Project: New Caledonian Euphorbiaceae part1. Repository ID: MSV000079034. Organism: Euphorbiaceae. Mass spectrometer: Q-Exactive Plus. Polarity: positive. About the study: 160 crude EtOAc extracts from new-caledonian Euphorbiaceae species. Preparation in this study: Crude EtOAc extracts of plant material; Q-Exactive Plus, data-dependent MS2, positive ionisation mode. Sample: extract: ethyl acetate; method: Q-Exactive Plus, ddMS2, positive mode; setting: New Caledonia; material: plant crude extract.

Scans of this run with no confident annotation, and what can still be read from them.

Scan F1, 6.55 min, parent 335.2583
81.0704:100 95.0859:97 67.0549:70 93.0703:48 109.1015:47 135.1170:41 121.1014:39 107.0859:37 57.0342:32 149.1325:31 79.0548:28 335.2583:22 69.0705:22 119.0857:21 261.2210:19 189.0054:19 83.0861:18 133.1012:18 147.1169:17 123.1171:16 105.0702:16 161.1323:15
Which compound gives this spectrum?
By mass alone: 161.1323 C12H17+, 149.1325 C11H17+, 147.1169 C11H15+, 123.1171 C9H15+, 119.0857 C9H11+, 109.1015 C8H13+, 107.0859 C8H11+, 105.0702 C8H9+, 95.0859 C7H11+, 93.0703 C7H9+, 83.0861 C6H11+, 81.0704 C6H9+, 79.0548 C6H7+, 69.0705 C5H9+, 67.0549 C5H7+, 57.0342 C3H5O+.

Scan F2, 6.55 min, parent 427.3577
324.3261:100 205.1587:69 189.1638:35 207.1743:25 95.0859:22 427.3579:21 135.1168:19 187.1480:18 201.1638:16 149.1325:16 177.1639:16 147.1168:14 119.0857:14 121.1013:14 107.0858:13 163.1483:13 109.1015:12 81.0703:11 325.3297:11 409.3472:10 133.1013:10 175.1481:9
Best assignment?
By mass alone: 163.1483 C12H19+, 149.1325 C11H17+, 147.1168 C11H15+, 119.0857 C9H11+, 109.1015 C8H13+, 107.0858 C8H11+, 95.0859 C7H11+, 81.0703 C6H9+.

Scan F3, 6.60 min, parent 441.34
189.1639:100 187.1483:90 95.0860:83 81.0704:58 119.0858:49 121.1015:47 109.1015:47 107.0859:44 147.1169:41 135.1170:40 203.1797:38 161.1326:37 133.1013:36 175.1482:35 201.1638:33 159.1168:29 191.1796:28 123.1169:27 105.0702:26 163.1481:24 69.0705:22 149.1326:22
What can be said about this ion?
By mass alone: 163.1481 C12H19+, 161.1326 C12H17+, 159.1168 C12H15+, 149.1326 C11H17+, 147.1169 C11H15+, 123.1169 C9H15+, 119.0858 C9H11+, 109.1015 C8H13+, 107.0859 C8H11+, 105.0702 C8H9+, 95.0860 C7H11+, 81.0704 C6H9+, 69.0705 C5H9+.

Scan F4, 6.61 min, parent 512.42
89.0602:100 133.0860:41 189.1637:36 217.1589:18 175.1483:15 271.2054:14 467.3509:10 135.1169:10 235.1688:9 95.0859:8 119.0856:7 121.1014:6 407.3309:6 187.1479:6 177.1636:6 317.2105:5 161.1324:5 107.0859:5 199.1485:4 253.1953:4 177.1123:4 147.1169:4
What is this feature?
By mass alone: 119.0856 C9H11+, 95.0859 C7H11+, 89.0602 C4H9O2+.

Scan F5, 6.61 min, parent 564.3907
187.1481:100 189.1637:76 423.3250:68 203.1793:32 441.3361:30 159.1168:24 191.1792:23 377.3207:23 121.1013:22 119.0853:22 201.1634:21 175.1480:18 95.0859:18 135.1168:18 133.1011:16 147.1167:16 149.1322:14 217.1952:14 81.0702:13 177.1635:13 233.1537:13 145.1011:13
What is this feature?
By mass alone: 159.1168 C12H15+, 149.1322 C11H17+, 147.1167 C11H15+, 145.1011 C11H13+, 119.0853 C9H11+, 95.0859 C7H11+, 81.0702 C6H9+.

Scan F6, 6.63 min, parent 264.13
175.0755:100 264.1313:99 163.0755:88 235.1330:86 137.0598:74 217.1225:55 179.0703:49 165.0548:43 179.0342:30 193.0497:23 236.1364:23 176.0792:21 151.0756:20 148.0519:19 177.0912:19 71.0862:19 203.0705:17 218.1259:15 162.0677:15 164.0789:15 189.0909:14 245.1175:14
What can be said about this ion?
Likely calcium adduct ion: CaC10H26NO2S+. (p = 0.56)

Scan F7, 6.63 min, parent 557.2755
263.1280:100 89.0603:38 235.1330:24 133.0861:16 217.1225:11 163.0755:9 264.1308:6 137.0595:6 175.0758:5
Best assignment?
By mass alone: 89.0603 C4H9O2+.

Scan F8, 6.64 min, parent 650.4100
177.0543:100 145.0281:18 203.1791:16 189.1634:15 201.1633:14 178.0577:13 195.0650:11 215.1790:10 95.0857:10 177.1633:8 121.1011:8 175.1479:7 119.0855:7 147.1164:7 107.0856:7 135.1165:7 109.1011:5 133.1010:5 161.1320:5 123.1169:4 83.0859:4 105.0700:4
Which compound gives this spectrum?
Ion formula probably C40H57O7+. What was isolated is the M+1 isotope of that ion. (p = 0.77)
